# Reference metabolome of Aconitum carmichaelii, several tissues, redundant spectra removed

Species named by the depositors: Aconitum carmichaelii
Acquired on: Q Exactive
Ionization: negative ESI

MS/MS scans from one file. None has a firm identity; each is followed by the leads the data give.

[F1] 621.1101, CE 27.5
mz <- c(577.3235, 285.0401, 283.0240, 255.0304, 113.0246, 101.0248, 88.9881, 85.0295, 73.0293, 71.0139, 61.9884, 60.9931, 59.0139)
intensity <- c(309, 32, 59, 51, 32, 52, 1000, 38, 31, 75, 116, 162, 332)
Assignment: Best ion formula, uncertain: C27H25O17-.
Fragment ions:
59.0139 = C2H3O2-
60.9931 = CHO3-
71.0139 = C3H3O2-
88.9881 = C2HO4-
101.0248 = C4H5O3-

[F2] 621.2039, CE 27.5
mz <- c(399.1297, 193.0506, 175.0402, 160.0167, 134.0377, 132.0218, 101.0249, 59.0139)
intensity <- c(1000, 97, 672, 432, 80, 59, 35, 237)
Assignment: Best ion formula, uncertain: C26H37O17-.
Fragment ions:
59.0139 = C2H3O2-
175.0402 = C10H7O3-
193.0506 = C10H9O4-
399.1297 = C18H23O10-

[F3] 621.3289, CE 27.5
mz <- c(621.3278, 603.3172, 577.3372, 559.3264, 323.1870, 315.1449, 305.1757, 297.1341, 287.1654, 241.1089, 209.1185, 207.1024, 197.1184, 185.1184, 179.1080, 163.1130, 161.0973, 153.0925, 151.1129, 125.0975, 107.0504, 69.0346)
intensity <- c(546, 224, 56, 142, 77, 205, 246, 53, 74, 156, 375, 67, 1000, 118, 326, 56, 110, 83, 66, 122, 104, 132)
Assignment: Best ion formula, uncertain: C33H49O11-.
Fragment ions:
69.0346 = C4H5O-
107.0504 = C7H7O-
125.0975 = C8H13O-
151.1129 = C10H15O-
153.0925 = C9H13O2-
161.0973 = C11H13O-
163.1130 = C11H15O-
179.1080 = C11H15O2-
185.1184 = C10H17O3-
197.1184 = C11H17O3-
207.1024 = C12H15O3-
209.1185 = C12H17O3-
241.1089 = C12H17O5-
287.1654 = C18H23O3-
297.1341 = C15H21O6-
305.1757 = C18H25O4-
315.1449 = C15H23O7-
323.1870 = C18H27O5-
559.3264 = C32H47O8-
577.3372 = C32H49O9-
603.3172 = C33H47O10-
621.3278 = C33H49O11- precursor

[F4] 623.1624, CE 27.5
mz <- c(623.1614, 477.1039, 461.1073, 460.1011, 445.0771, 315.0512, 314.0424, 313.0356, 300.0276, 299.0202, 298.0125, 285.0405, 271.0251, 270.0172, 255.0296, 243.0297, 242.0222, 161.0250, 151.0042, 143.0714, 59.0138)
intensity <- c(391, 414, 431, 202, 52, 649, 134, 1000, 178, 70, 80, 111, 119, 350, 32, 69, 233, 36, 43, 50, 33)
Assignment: C28H31O16-; most likely C28H32O16 as [M-H]-. No structure assigned. Likely class: Flavonoids.
Possible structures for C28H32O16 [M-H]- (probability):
COc1cc(-c2oc3cc(OC4OC(C)C(O)C(O)C4O)cc(O)c3c(=O)c2OC2OC(CO)C(O)C(O)C2O)ccc1O (0.24)
something else (0.76)
Fragment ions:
143.0714 = C7H11O3-
243.0297 = C13H7O5-
285.0405 = C15H9O6-
300.0276 = C15H8O7-•
313.0356 = C16H9O7-
314.0424 = C16H10O7-•
315.0512 = C16H11O7-
445.0771 = C21H17O11-
460.1011 = C22H20O11-•
477.1039 = C22H21O12-
623.1614 = C28H31O16- precursor

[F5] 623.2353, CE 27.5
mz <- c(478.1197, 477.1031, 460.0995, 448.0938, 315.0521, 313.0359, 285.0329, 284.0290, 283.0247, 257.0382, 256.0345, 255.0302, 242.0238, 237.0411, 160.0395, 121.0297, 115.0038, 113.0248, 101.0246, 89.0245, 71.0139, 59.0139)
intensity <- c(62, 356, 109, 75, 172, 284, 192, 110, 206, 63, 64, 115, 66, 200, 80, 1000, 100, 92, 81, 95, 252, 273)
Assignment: Best ion formula, uncertain: C30H39O14-.
Fragment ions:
59.0139 = C2H3O2-
71.0139 = C3H3O2-
89.0245 = C3H5O3-
101.0246 = C4H5O3-
113.0248 = C5H5O3-
115.0038 = C4H3O4-
121.0297 = C7H5O2-
237.0411 = C11H9O6-
313.0359 = C16H9O7-
315.0521 = C16H11O7-
460.0995 = C22H20O11-•
477.1031 = C22H21O12-

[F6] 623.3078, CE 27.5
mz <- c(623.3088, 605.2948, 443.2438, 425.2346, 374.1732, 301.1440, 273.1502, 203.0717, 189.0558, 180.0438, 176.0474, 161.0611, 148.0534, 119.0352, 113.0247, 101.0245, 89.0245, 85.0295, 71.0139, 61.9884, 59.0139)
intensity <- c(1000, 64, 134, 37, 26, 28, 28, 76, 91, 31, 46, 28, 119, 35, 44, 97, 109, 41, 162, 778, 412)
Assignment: Losses from the precursor: C6H12O6 to 443.2438. By mass alone: 113.0247 C5H5O3-, 101.0245 C4H5O3-, 89.0245 C3H5O3-, 85.0295 C4H5O2-, 71.0139 C3H3O2-, 59.0139 C2H3O2-. Formula candidates: C33H43N4O8- (96% of fragment height).

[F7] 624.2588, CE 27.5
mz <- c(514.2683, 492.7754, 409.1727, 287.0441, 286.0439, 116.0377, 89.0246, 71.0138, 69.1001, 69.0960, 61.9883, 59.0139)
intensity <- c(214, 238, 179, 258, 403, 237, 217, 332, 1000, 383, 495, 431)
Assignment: By mass alone: 89.0246 C3H5O3-, 71.0138 C3H3O2-, 59.0139 C2H3O2-. Commonly read as 89.0246 (lactate), though other structures fit.

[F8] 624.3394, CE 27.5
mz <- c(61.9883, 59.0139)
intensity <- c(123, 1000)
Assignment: By mass alone: 59.0139 C2H3O2-. Formula candidates: C32H50NO11- (100% of fragment height).

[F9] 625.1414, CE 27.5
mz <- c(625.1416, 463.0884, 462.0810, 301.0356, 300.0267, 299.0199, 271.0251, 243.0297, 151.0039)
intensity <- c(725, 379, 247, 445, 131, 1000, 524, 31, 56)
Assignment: Tentatively q-Gal-glu, O=c1c(OC2OC(CO)C(O)C(O)C2O)c(-c2ccc(O)c(O)c2)oc2cc(OC3OC(CO)C(O)C(O)C3O)cc(O)c12 or a related isomer (C27H30O17, [M-H]-). Likely class: Flavonoids.
Possible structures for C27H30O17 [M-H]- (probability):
q-Gal-glu, O=c1c(OC2OC(CO)C(O)C(O)C2O)c(-c2ccc(O)c(O)c2)oc2cc(OC3OC(CO)C(O)C(O)C3O)cc(O)c12 (0.65)
COC1OC(Oc2cc(O)c3c(=O)c(OC4OC(CO)C(O)C(O)C4O)c(-c4ccc(O)c(O)c4)oc3c2)C(O)C(O)C1O (0.04)
something else (0.31)
Fragment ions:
300.0267 = C15H8O7-•
301.0356 = C15H9O7-
462.0810 = C21H18O12-•
463.0884 = C21H19O12-
625.1416 = C27H29O17- precursor

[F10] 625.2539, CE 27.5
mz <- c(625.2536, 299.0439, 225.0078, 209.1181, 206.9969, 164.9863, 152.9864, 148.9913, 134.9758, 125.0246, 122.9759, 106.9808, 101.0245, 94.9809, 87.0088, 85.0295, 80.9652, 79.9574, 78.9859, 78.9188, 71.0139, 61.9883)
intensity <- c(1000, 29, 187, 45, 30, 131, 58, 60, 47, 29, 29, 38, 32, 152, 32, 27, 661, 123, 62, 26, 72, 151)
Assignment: Best ion formula, uncertain: C27H45O14S-.
Fragment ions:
71.0139 = C3H3O2-
78.9859 = CH3O2S-
80.9652 = HO3S-
85.0295 = C4H5O2-
87.0088 = C3H3O3-
94.9809 = CH3O3S-
101.0245 = C4H5O3-
106.9808 = C2H3O3S-
122.9759 = C2H3O4S-
125.0246 = C6H5O3-
134.9758 = C3H3O4S-
148.9913 = C4H5O4S-
152.9864 = C3H5O5S-
164.9863 = C4H5O5S-
206.9969 = C6H7O6S-
209.1181 = C12H17O3-
225.0078 = C6H9O7S-
299.0439 = C9H15O9S-
625.2536 = C27H45O14S- precursor

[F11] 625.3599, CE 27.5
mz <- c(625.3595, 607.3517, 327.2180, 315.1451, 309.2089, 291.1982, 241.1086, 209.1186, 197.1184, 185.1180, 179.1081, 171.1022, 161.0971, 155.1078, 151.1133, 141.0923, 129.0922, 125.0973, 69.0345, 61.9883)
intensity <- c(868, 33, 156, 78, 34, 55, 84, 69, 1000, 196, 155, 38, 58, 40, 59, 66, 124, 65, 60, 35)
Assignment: Formula candidates: C33H53O11- (91% of fragment height); C34H49N4O7- (97% of fragment height). The first would be C33H54O11 as [M-H]-. Assuming C33H53O11-: fragments: 327.2180 C18H31O5-, 315.1451 C15H23O7-, 291.1982 C18H27O3-, 241.1086 C12H17O5-, 209.1186 C12H17O3-, 197.1184 C11H17O3-, 185.1180 C10H17O3-, 179.1081 C11H15O2-, 161.0971 C11H13O-, 155.1078 C9H15O2-, 151.1133 C10H15O-, 141.0923 C8H13O2-, 129.0922 C7H13O2-, 125.0973 C8H13O-, 69.0345 C4H5O-.

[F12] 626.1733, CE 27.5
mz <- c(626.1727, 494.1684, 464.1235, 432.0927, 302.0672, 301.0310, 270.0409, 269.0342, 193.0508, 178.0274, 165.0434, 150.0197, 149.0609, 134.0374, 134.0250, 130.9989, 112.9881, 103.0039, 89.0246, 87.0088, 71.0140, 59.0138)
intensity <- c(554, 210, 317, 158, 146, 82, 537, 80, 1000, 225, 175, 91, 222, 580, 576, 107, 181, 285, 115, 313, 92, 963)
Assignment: Losses from the precursor: C12H20O10 to 302.0672. Formula candidates: C27H32NO16- (95% of fragment height); C28H36NO11S2- (100% of fragment height). The first would be C27H33NO16 as [M-H]-. Assuming C27H32NO16-: fragments: 494.1684 C23H28NO11-, 432.0927 C20H18NO10-, 302.0672 C15H12NO6-, 270.0409 C14H8NO5-, 193.0508 C10H9O4-, 150.0197 C7H4NO3-, 149.0609 C9H9O2-, 134.0250 C7H4NO2-, 130.9989 C4H3O5-, 112.9881 C4HO4-, 103.0039 C3H3O4-, 89.0246 C3H5O3-, 87.0088 C3H3O3-, 71.0140 C3H3O2-, 59.0138 C2H3O2-.

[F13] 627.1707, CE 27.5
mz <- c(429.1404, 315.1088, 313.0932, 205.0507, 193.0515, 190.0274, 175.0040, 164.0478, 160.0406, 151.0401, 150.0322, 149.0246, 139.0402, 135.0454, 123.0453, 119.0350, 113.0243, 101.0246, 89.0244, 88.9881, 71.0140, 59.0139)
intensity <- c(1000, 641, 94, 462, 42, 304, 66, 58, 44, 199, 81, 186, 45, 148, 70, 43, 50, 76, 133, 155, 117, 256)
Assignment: Best ion formula, uncertain: C31H31O14-.
Fragment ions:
59.0139 = C2H3O2-
71.0140 = C3H3O2-
88.9881 = C2HO4-
89.0244 = C3H5O3-
101.0246 = C4H5O3-
113.0243 = C5H5O3-
119.0350 = C4H7O4-
123.0453 = C7H7O2-
135.0454 = C8H7O2-
139.0402 = C7H7O3-
149.0246 = C8H5O3-
151.0401 = C8H7O3-
190.0274 = C10H6O4-•
193.0515 = C10H9O4-
205.0507 = C11H9O4-
313.0932 = C14H17O8-
315.1088 = C14H19O8-
429.1404 = C19H25O11-

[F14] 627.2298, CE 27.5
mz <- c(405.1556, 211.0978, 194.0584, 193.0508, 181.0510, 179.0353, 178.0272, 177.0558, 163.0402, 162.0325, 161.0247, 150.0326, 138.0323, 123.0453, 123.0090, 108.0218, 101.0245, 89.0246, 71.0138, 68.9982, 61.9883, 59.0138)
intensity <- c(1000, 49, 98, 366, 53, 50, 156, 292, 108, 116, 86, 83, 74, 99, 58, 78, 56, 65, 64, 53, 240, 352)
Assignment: Best ion formula, uncertain: C29H39O15-.
Fragment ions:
59.0138 = C2H3O2-
68.9982 = C3HO2-
71.0138 = C3H3O2-
89.0246 = C3H5O3-
101.0245 = C4H5O3-
123.0453 = C7H7O2-
161.0247 = C9H5O3-
162.0325 = C9H6O3-•
163.0402 = C9H7O3-
177.0558 = C10H9O3-
178.0272 = C9H6O4-•
179.0353 = C9H7O4-
181.0510 = C9H9O4-
193.0508 = C10H9O4-
211.0978 = C11H15O4-
405.1556 = C21H25O8-

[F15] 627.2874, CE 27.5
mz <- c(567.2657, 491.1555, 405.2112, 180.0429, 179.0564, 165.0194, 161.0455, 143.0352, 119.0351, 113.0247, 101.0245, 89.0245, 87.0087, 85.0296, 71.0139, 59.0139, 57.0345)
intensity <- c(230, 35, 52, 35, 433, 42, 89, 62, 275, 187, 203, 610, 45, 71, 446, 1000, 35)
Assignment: C27H47O16-; most likely C25H44O14 as [M+CH3COO]-. No structure assigned.
Fragment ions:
59.0139 = C2H3O2-
71.0139 = C3H3O2-
85.0296 = C4H5O2-
87.0087 = C3H3O3-
89.0245 = C3H5O3-
101.0245 = C4H5O3-
113.0247 = C5H5O3-
119.0351 = C4H7O4-
143.0352 = C6H7O4-
161.0455 = C6H9O5-
165.0194 = C8H5O4-
179.0564 = C6H11O6-
567.2657 = C25H43O14-
